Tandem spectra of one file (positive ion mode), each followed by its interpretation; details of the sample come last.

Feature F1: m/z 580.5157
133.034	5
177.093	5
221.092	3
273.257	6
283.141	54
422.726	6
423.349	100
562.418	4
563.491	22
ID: Best ion formula, uncertain: C32H70NO7+. This scan alone may not settle the call. Much of the strong signal is not assigned to this ion. It comes off at 13.2 min.

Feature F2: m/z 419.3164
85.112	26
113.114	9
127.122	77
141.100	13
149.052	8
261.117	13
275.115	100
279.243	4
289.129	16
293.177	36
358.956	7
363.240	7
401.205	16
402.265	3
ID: Best ion formula, uncertain: C26H43O4+. Much of the strong signal is not assigned to this ion. It comes off at 13.2 min.

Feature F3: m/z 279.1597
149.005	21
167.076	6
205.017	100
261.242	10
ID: The ion is C16H23O4+. This scan alone may not settle the call. Much of the strong signal is not assigned to this ion. It comes off at 12.7 min.

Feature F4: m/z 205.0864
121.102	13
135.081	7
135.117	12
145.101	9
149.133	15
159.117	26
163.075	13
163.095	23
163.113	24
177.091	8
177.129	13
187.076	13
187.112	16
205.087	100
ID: Best ion formula, uncertain: C12H13O3+. This scan alone may not settle the call. It comes off at 12.7 min.

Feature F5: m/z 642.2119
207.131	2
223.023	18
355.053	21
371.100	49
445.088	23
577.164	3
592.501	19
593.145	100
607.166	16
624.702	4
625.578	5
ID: Reads as siloxane background ion. This scan alone may not settle the call. (p = 0.93). It comes off at 13.0 min.

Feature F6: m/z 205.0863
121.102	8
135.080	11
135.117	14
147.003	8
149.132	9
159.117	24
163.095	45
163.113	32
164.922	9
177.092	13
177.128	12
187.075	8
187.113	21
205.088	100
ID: Best ion formula, uncertain: C12H13O3+. This scan alone may not settle the call. It comes off at 13.2 min.

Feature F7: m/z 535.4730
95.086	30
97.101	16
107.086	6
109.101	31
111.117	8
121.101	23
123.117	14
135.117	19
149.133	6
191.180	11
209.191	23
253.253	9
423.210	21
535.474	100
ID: Best ion formula, uncertain: C34H63O4+. It comes off at 13.4 min.
Annotated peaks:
  95.086 C7H11+
  97.101 C7H13+
  107.086 C8H11+
  109.101 C8H13+
  111.117 C8H15+
  121.101 C9H13+
  123.117 C9H15+
  135.117 C10H15+
  149.133 C11H17+
  191.180 C14H23+
  209.191 C14H25O+
  253.253 C17H33O+
  535.474 C34H63O4+ (precursor)

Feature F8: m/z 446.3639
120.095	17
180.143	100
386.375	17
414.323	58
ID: Best ion formula, uncertain: C28H48NO3+. Much of the strong signal is not assigned to this ion. It comes off at 13.4 min.

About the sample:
Source: Homo sapiens
Mass spectrometer: LTQ Velos ETD
Material: cerebrospinal fluid
Method: LC-MS/MS lipidomics, positive mode
Clinical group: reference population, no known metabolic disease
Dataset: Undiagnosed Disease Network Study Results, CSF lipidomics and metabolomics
